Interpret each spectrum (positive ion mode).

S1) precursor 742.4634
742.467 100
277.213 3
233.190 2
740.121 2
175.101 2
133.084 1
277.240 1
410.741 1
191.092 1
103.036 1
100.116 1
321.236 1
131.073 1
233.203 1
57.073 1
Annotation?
Best ion formula, uncertain: C39H69NO10P+. A better scan would help confirm this. tR 2.9 min.

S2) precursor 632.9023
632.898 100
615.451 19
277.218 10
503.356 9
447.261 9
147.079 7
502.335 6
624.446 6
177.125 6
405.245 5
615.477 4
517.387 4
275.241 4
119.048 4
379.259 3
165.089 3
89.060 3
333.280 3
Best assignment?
Low-mass fragments fit 89.060 C4H9O2+. No formula scored well. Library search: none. tR 3.2 min.

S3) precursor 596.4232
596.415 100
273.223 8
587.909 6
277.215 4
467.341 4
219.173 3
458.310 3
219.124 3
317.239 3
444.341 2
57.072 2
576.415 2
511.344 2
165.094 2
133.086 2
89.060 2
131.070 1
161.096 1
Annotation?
Neutral losses: HF to 576.415. Low-mass fragments fit 89.060 C4H9O2+. No formula scored well. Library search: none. tR 3.2 min.

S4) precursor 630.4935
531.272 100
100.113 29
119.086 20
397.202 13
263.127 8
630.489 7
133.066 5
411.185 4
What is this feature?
Best ion formula, uncertain: C35H68NO8+. A better scan would help confirm this. tR 3.0 min.

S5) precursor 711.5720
694.478 100
367.284 64
329.243 43
329.234 26 C18H33O5+
711.569 25 precursor
178.114 6
What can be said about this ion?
Best ion formula, uncertain: C40H80NaO8+. Another ion of the same compound would help confirm this. tR 3.2 min.

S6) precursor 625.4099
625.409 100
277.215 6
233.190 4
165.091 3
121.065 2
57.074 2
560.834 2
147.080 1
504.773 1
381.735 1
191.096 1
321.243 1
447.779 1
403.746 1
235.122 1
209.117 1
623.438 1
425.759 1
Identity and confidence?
Tentative formulas, best first: C38H57O7+ (score 0.21, explains 53%). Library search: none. tR 3.3 min.

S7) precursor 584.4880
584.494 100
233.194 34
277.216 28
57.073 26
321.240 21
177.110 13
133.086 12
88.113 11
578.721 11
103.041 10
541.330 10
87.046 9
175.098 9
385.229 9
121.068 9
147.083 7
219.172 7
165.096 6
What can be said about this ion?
Low-mass fragments fit 88.113 C5H14N+. No formula scored well. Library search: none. tR 2.7 min.

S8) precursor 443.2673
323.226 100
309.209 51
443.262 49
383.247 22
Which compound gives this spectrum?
Neutral losses: C2H4O2 to 383.247. Tentative formulas, best first: C21H39N4O4S+ (score 0.13, explains 100%). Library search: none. tR 3.1 min.

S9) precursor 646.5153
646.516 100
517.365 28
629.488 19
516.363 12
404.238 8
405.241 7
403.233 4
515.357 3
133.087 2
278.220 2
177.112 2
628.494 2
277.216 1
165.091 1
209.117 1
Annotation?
Best ion formula, uncertain: C36H70NO8+. Likely class: Benzene and substituted derivatives. The selected precursor is its M+2 isotope peak. tR 3.5 min.

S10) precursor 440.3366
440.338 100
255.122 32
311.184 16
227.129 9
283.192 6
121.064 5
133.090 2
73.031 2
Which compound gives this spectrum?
Tentative formulas, best first: C25H46NO5+ (score 0.81, explains 79%). Assuming C25H46NO5+: assigned ions: 311.184 C17H27O5+, 283.192 C16H27O4+, 255.122 C13H19O5+, 227.129 C12H19O4+, 121.064 C8H9O+. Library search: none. tR 2.9 min.

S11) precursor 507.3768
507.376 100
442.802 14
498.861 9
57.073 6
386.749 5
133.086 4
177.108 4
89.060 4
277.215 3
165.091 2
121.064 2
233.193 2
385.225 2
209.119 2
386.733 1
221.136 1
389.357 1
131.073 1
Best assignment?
Low-mass fragments fit 133.086 C6H13O3+, 89.060 C4H9O2+. No formula scored well. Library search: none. tR 2.9 min.

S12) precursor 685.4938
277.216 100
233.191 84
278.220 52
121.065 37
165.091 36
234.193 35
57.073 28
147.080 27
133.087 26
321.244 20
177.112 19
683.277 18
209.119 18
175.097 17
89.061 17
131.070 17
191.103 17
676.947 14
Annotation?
Low-mass fragments fit 121.065 C8H9O+, 89.061 C4H9O2+. No formula scored well. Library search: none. tR 3.2 min.

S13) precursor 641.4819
277.217 100 C18H29O2+
233.190 75 C16H25O+
121.065 55 C8H9O+
278.221 54
165.092 40 C10H13O2+
57.073 36
234.196 35
219.175 32 C15H23O+
133.086 27 C6H13O3+
147.080 25 C10H11O+
177.115 25
576.866 23
89.061 20
321.241 19 C20H33O3+
175.098 18
520.803 18
209.117 17 C12H17O3+
235.126 16
Which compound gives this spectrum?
Best ion formula, uncertain: C33H69O11+. This spectrum alone may not be enough to confirm it. tR 3.4 min.
Ranked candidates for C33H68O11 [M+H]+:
0.21 C13-Alcohol-10-ethoxylate, CCCCCCCCCCCCCOCCOCCOCCOCCOCCOCCOCCOCCOCCOCCO
0.79 none of these

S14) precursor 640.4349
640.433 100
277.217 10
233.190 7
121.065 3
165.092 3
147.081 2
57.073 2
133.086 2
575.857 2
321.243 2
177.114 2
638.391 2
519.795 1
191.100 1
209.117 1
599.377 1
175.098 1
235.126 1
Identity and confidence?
Low-mass fragments fit 121.065 C8H9O+. Tentative formulas, best first: C42H58NO4+ (score 0.12, explains 70%). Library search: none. tR 3.3 min.

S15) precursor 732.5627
732.559 100 precursor
603.409 55 C32H59O10+
715.534 40 C40H75O10+ (loss of NH3)
491.285 13 C24H43O10+
277.217 8 C18H29O2+
389.342 8 C26H45O2+
133.087 7
177.113 6
321.243 4 C20H33O3+
559.384 3 C30H55O9+
165.092 2 C10H13O2+
259.206 2 C18H27O+
730.224 2
221.139 2
89.062 2
Best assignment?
[M+NH4]+ of C40H74O10; best candidate, uncertain: CC(C)(C)CC(C)(C)c1ccc(OCCOCCOCCOCCOCCOCCOCCOCCOCCO)c(C(C)(C)CC(C)(C)C)c1. tR 3.3 min.
Ranked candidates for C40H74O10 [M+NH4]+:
0.68 CC(C)(C)CC(C)(C)c1ccc(OCCOCCOCCOCCOCCOCCOCCOCCOCCO)c(C(C)(C)CC(C)(C)C)c1
0.32 none of these

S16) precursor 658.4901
658.485 100 precursor
529.337 28 C28H49O9+
641.470 15
417.213 7 C20H33O9+
389.340 4 C26H45O2+
207.123 3 C9H19O5+
335.233 2
483.362 2
223.097 2 C12H15O4+
277.215 2 C18H29O2+
517.395 1
640.413 1
267.119 1
What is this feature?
C36H68NO9+; most likely C36H64O9 as [M+NH4]+. No structure assigned. tR 3.2 min.

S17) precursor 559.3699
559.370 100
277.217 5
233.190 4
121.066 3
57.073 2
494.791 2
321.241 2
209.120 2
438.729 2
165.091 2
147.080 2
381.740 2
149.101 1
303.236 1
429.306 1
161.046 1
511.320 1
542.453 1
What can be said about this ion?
Low-mass fragments fit 121.066 C8H9O+. No formula scored well. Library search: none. tR 3.5 min.

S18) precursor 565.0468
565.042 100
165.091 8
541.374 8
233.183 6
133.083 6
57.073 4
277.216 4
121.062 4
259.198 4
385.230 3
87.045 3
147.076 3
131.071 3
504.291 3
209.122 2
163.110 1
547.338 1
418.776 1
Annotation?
Low-mass fragments fit 147.076 C5H11N2O3+, 131.071 C6H11O3+, 87.045 C4H7O2+. No formula scored well. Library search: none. tR 2.8 min.

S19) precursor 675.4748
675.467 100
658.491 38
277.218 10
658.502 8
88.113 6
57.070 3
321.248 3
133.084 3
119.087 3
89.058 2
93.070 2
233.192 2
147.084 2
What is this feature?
Low-mass fragments fit 93.070 C7H9+, 88.113 C5H14N+, 57.070 C4H9+. No formula scored well. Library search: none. tR 3.3 min.

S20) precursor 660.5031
660.502 100 precursor
545.366 20 C29H53O9+
643.476 18 C36H67O9+ (loss of NH3)
447.259 4 C22H39O9+
133.086 3
263.201 3 C17H27O2+
361.311 3 C24H41O2+
177.112 2
307.225 1 C19H31O3+
219.173 1 C15H23O+
89.060 1
531.351 1 C28H51O9+
587.413 1 C32H59O9+ (loss of C4H11N)
221.136 1
165.090 1 C10H13O2+
121.064 1 C8H9O+
559.379 1
457.316 1 C25H45O7+
Which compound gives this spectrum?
C36H70NO9+; most likely C36H66O9 as [M+NH4]+. No structure assigned. tR 2.9 min.

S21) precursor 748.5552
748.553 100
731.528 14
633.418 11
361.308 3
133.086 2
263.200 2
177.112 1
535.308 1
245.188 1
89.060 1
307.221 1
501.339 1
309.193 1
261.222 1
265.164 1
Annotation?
Neutral losses: NH3 to 731.528. Tentative formulas, best first: C40H78NO11+ (score 0.76, explains 92%). Assuming C40H78NO11+: peaks explained: 731.528 C40H75O11+, 633.418 C33H61O11+, 535.308 C26H47O11+, 501.339 C27H49O8+, 361.308 C24H41O2+, 309.193 C14H29O7+, 265.164 C12H25O6+, 263.200 C17H27O2+, 261.222 C18H29O+. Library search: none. tR 2.8 min.

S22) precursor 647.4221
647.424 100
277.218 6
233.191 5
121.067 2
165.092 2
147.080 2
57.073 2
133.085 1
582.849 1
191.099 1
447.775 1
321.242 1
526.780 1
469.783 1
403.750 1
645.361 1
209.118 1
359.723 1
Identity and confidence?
No formula scored well. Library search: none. tR 3.3 min.

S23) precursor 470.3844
470.382 100 precursor
271.152 52 C14H23O5+
453.358 32 C27H49O5+ (loss of NH3)
341.235 28 C19H33O5+
383.279 26 C22H39O5+ (loss of C5H13N)
121.067 10
165.092 9 C10H13O2+
369.260 8
397.288 7
209.120 6
341.250 4
133.087 4
327.222 3
227.130 3
89.066 2
Best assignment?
Best ion formula, uncertain: C27H52NO5+. tR 2.8 min.

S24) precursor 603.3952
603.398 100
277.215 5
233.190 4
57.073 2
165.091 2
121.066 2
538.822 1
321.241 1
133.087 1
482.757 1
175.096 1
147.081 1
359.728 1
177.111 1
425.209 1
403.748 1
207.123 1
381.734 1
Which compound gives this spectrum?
Low-mass fragments fit 121.066 C8H9O+. No formula scored well. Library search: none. tR 3.4 min.

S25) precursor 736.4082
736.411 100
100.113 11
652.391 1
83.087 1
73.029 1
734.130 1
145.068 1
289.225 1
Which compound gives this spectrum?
Low-mass fragments fit 100.113 C6H14N+, 73.029 C3H5O2+. No formula scored well. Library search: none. tR 2.7 min.

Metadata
Sample origin: Rattus norvegicus
Sample metadata: strain: low capacity runner (LCR); method: positive mode; material: isolated skeletal muscle mitochondria (gastrocnemius); treatment: rest (no exercise)
Project: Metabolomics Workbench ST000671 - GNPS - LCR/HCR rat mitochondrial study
